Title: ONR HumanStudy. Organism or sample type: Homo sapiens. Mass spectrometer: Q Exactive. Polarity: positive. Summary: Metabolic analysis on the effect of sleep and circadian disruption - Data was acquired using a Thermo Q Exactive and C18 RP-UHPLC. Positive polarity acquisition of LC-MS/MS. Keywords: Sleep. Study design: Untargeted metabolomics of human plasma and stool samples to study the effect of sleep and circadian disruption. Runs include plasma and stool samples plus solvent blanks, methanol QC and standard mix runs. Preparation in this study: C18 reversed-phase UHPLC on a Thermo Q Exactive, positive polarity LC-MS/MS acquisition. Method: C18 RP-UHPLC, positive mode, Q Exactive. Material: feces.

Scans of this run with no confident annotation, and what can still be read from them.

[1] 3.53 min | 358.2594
strong (>30%): 358.2584 [precursor] 81.0699 [C6H9+] 95.0854 [C7H11+] 137.1326 [C10H17+] 99.0439 [C5H7O2+] 125.0961 155.1429 [C10H19O+] 107.0854 [C8H11+] 59.0495 [C3H7O+]
medium (5-30%): 123.0803 109.0647 [C7H9O+] 85.0285 [C4H5O2+] 71.0493 [C4H7O+] 97.1011 [C7H13+] 93.0699 [C7H9+] 67.0546 [C5H7+] 95.0491 [C6H7O+] 155.1067 [C9H15O2+] 109.1013 [C8H13+] 101.0607 [C5H9O2+] 183.1019 [C10H15O3+ (C9H21NO2 lost)] 55.0546 [C4H7+] 127.1132 323.1901 149.0962 [C10H13O+] 83.0855 [C6H11+] 153.0912 [C9H13O2+] 141.0908 [C8H13O2+]
ID: Tentative composition C19H36NO5+. (p = 0.74)

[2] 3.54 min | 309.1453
strong (>30%): 225.0909 99.0440 [C5H7O2+] 147.0440 [C9H7O2+ (C6H14N2O3 lost)] 107.0491 [C7H7O+] 125.0962
medium (5-30%): 162.0674 137.0598 [C8H9O2+ (C7H12N2O3 lost)] 107.0855 [C8H11+] 133.0649 [C9H9O+ (C6H12N2O4 lost)] 275.1997 163.1115 [C11H15O+ (C4H6N2O4 lost)] 95.0854 [C7H11+] 71.0494 [C4H7O+] 81.0699 [C6H9+] 123.0803 93.0699 [C7H9+] 291.1937 105.0699 [C8H9+] 121.1012 [C9H13+ (C6H8N2O5 lost)] 119.0856 [C9H11+ (C6H10N2O5 lost)] 109.1012 [C8H13+] 133.1012 [C10H13+ (C5H8N2O5 lost)] 109.0648 [C7H9O+] 83.0492 [C5H7O+] 235.0751 145.1012 [C11H13+ (C4H8N2O5 lost)] 161.0595 [C10H9O2+ (C5H12N2O3 lost)] 131.0855 [C10H11+ (C5H10N2O5 lost)]
ID: Tentative composition C15H21N2O5+. This spectrum alone may not be enough to confirm it. (p = 0.58)

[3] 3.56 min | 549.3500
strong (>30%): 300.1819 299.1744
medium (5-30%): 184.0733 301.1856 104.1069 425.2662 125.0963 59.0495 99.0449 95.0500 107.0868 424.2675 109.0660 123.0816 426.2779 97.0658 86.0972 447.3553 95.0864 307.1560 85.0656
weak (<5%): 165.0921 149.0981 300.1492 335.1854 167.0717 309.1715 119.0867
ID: Fragments with one fitting formula: 109.0660 C7H9O+, 107.0868 C8H11+, 104.1069 C5H14NO+, 99.0449 C5H7O2+, 97.0658 C6H9O+, 95.0864 C7H11+, 95.0500 C6H7O+, 86.0972 C5H12N+, 85.0656 C5H9O+, 59.0495 C3H7O+. Formula: undetermined. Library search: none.

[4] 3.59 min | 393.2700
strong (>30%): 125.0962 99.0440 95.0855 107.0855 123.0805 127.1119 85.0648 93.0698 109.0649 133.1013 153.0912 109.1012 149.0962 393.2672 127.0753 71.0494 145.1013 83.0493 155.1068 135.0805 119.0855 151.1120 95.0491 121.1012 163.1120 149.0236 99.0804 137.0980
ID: Fragments with one fitting formula: 145.1013 C11H13+, 133.1013 C10H13+, 121.1012 C9H13+, 119.0855 C9H11+, 109.1012 C8H13+, 107.0855 C8H11+, 95.0855 C7H11+, 93.0698 C7H9+. Candidate ion formulas, none certain: C17H37N4O6+, score 0.14. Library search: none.

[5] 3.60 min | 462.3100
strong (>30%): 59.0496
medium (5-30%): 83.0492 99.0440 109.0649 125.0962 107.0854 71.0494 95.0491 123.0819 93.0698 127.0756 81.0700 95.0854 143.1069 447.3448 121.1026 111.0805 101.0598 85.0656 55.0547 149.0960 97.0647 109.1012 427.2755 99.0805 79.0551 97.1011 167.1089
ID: Fragments with one fitting formula: 109.1012 C8H13+, 107.0854 C8H11+, 97.1011 C7H13+, 95.0854 C7H11+, 93.0698 C7H9+, 85.0656 C5H9O+, 81.0700 C6H9+, 79.0551 C6H7+, 59.0496 C3H7O+, 55.0547 C4H7+. Formula: undetermined. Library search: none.

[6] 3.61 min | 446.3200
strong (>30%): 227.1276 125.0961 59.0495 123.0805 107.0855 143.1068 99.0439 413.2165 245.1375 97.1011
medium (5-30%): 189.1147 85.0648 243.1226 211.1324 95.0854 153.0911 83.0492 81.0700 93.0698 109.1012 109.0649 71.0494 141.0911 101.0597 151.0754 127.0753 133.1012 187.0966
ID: Fragments with one fitting formula: 133.1012 C10H13+, 109.1012 C8H13+, 107.0855 C8H11+, 97.1011 C7H13+, 95.0854 C7H11+, 93.0698 C7H9+, 81.0700 C6H9+, 59.0495 C3H7O+. Formula: undetermined. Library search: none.

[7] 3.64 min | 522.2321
strong (>30%): 325.1426 [C20H21O4+ (C6H15NO6 lost)]
medium (5-30%): 326.1461 133.0648 [C9H9O+] 107.0490 [C7H7O+] 177.0549 [C10H9O3+] 125.0961 89.0596 [C4H9O2+] 153.0550 [C8H9O3+] 191.0729 179.0703 [C10H11O3+] 147.0805 [C10H11O+] 178.0621 107.0854 [C8H11+] 137.0615
weak (<5%): 185.0960 [C13H13O+] 123.0819 245.1375 [C12H21O5+] 227.1311 99.0449 123.0439 95.0499 93.0706 193.0883 109.1022 219.1043 127.1132 149.0980 135.0822
ID: Ion C26H36NO10+, likely [M+NH4]+ of C26H32O10; structure open. (p = 0.87).
Possible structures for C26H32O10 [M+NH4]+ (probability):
- Myricatomentoside I, COc1c2ccc(c1OC1OC(CO)C(O)C(O)C1O)CCCCC(=O)CCc1ccc(O)c(c1)O2, p=15%
- COc1cc2ccc1Oc1cc(ccc1O)CCC(OC1OC(CO)C(O)C(O)C1O)CC(=O)CC2, p=6%
- not listed, p=79%

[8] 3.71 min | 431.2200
strong (>30%): 227.1276 [C12H19O4+] 125.0961 119.0856 [C9H11+] 107.0855 [C8H11+] 143.1067 [C8H15O2+] 123.0804 135.0805 [C9H11O+] 81.0700 [C6H9+] 99.0440 [C5H7O2+] 97.1011 [C7H13+] 189.1124 [C9H17O4+]
medium (5-30%): 413.2161 59.0495 [C3H7O+] 95.0855 [C7H11+] 209.1172 [C12H17O3+] 153.0910 [C9H13O2+] 71.0494 [C4H7O+] 85.0647 [C5H9O+] 151.0754 [C9H11O2+] 127.1133 245.1376 [C12H21O5+ (C11H10N2O lost)] 83.0492 [C5H7O+] 93.0699 [C7H9+] 127.0754 [C7H11O2+] 141.0913 [C8H13O2+] 109.0648 [C7H9O+] 109.1012 [C8H13+] 187.0966 [C9H15O4+]
ID: Tentative composition C23H31N2O6+. This spectrum alone may not be enough to confirm it. (p = 0.54)

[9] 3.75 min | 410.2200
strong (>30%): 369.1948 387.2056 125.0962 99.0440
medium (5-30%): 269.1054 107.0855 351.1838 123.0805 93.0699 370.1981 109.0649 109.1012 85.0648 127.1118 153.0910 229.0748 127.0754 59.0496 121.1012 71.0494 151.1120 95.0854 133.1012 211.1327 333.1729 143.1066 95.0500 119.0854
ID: Fragments with one fitting formula: 133.1012 C10H13+, 121.1012 C9H13+, 119.0854 C9H11+, 109.1012 C8H13+, 107.0855 C8H11+, 95.0854 C7H11+, 95.0500 C6H7O+, 93.0699 C7H9+, 59.0496 C3H7O+. Formula: undetermined. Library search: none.

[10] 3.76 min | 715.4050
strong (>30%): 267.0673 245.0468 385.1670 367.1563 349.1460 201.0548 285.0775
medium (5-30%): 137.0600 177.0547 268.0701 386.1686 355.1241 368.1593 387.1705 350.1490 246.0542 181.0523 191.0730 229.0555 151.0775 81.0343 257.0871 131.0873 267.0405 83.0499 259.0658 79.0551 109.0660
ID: Fragments with one fitting formula: 109.0660 C7H9O+, 83.0499 C5H7O+, 81.0343 C5H5O+, 79.0551 C6H7+. Formula: undetermined. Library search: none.

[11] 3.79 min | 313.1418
strong (>30%): 295.1319 [C19H19O3+ (H2O lost)]
medium (5-30%): 296.1352 313.1415 [precursor] 81.0700 [C6H9+] 95.0854 [C7H11+] 277.2151 109.1013 [C8H13+] 107.0855 [C8H11+] 67.0546 [C5H7+] 241.0855 [C15H13O3+ (C4H8O lost)] 93.0699 [C7H9+] 125.0961 295.2303 225.0550 [C14H9O3+ (C5H12O lost)] 139.1119 [C9H15O+ (C10H6O3 lost)] 69.0702 [C5H9+] 121.1011 [C9H13+ (C10H8O4 lost)] 123.0805 133.1012 [C10H13+ (C9H8O4 lost)] 199.0756 [C13H11O2+ (C6H10O2 lost)] 111.0806 [C7H11O+] 83.0855 [C6H11+] 97.1012 [C7H13+] 95.0490 [C6H7O+] 107.0492 [C7H7O+] 119.0858 [C9H11+ (C10H10O4 lost)] 79.0542 [C6H7+] 99.0805 [C6H11O+]
ID: Ion C19H21O4+, likely [M+H]+ of C19H20O4; structure open. (p = 0.82)

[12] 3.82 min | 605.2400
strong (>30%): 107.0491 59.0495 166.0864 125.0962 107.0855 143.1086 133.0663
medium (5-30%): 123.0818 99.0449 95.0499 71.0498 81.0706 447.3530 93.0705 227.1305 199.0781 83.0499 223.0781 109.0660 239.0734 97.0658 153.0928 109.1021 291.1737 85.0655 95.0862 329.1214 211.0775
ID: Fragments with one fitting formula: 109.1021 C8H13+, 109.0660 C7H9O+, 107.0855 C8H11+, 99.0449 C5H7O2+, 97.0658 C6H9O+, 95.0862 C7H11+, 95.0499 C6H7O+, 93.0705 C7H9+, 85.0655 C5H9O+, 83.0499 C5H7O+, 81.0706 C6H9+, 71.0498 C4H7O+, 59.0495 C3H7O+. Formula: undetermined. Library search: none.

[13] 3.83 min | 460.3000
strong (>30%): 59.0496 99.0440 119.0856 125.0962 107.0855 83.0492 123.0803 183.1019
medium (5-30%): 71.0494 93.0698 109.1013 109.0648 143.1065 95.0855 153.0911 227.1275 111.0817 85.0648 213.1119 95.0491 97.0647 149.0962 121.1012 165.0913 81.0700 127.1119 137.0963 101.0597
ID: Fragments with one fitting formula: 121.1012 C9H13+, 119.0856 C9H11+, 111.0817 C7H11O+, 109.1013 C8H13+, 107.0855 C8H11+, 95.0855 C7H11+, 93.0698 C7H9+, 81.0700 C6H9+, 59.0496 C3H7O+. Candidate ion formulas, none certain: C22H42N3O7+, score 0.08. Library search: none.

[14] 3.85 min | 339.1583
strong (>30%): 281.1165 [C18H17O3+ (C3H6O lost)]
medium (5-30%): 282.1198 297.1468 [C19H21O3+ (C2H2O lost)] 255.1011 [C16H15O3+ (C5H8O lost)] 267.1007 [C17H15O3+ (C4H8O lost)]
weak (<5%): 236.0826 243.1013 97.0647 219.0803 95.0855 99.0441 251.1061 123.0804 305.1784 125.0965 107.0855 249.0908 221.0961 321.1533 99.0803 95.0491 81.0701 250.0982 323.1848 109.0648
ID: Ion formula C21H23O4+; adduct and structure open. A better scan would help confirm this. (p = 0.92)

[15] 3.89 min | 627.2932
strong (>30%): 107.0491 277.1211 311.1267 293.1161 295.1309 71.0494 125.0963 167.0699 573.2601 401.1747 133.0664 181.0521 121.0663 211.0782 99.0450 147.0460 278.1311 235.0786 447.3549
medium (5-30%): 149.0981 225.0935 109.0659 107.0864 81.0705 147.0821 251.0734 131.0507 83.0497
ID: Neutral losses: 3 H2O to 573.2601. Fragments with one fitting formula: 109.0659 C7H9O+, 107.0864 C8H11+, 99.0450 C5H7O2+, 81.0705 C6H9+. Formula: undetermined. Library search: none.

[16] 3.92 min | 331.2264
strong (>30%): 331.2260 [precursor]
medium (5-30%): 81.0700 [C6H9+] 127.0754 [C7H11O2+] 189.1124 313.2153 [C21H29O2+ (H2O lost)] 159.1168 [C12H15+ (C9H16O3 lost)] 85.0648 [C5H9O+] 295.2049 [C21H27O+ (2 H2O lost)] 95.0855 [C7H11+] 175.1142 109.0648 [C7H9O+] 271.2096 253.1953 [C19H25+ (C2H6O3 lost)] 107.0856 [C8H11+] 125.0963 93.0698 [C7H9+] 167.0704 [C9H11O3+ (C12H20 lost)] 133.1029 109.1013 [C8H13+] 314.2185
weak (<5%): 157.1011 [C12H13+ (C9H18O3 lost)] 163.1114 [C11H15O+ (C10H16O2 lost)] 99.0451 [C5H7O2+] 119.0855 [C9H11+] 147.1167 [C11H15+ (C10H16O3 lost)] 135.1169 [C10H15+ (C11H16O3 lost)] 121.1013 [C9H13+] 137.0600 [C8H9O2+ (C13H22O lost)]
ID: Tentative composition C21H31O3+. (p = 0.82)

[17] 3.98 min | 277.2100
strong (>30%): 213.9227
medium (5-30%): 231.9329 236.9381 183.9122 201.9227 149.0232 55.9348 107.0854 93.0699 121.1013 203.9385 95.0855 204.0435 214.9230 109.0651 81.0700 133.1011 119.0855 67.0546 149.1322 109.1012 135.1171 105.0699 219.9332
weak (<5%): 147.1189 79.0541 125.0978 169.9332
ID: Fragments with one fitting formula: 67.0546 C5H7+. Formula: undetermined. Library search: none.

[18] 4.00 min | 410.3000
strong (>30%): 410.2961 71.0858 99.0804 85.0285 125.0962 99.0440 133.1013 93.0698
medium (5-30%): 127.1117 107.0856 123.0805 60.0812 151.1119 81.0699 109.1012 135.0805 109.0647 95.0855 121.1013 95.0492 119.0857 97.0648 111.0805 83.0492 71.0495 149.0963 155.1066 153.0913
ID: Fragments with one fitting formula: 133.1013 C10H13+, 121.1013 C9H13+, 119.0857 C9H11+, 109.1012 C8H13+, 107.0856 C8H11+, 95.0855 C7H11+, 93.0698 C7H9+, 85.0285 C4H5O2+, 81.0699 C6H9+, 71.0858 C5H11+, 60.0812 C3H10N+. Candidate ion formulas, none certain: C22H40N3O4+, score 0.36. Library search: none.

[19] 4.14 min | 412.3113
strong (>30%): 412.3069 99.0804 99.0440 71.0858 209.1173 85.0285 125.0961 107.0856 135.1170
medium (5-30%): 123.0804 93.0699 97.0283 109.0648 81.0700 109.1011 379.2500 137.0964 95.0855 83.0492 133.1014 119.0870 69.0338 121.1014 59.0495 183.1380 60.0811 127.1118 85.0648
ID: Fragments with one fitting formula: 135.1170 C10H15+, 133.1014 C10H13+, 121.1014 C9H13+, 109.1011 C8H13+, 107.0856 C8H11+, 95.0855 C7H11+, 93.0699 C7H9+, 85.0285 C4H5O2+, 81.0700 C6H9+, 71.0858 C5H11+, 60.0811 C3H10N+, 59.0495 C3H7O+. Formula: undetermined. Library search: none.
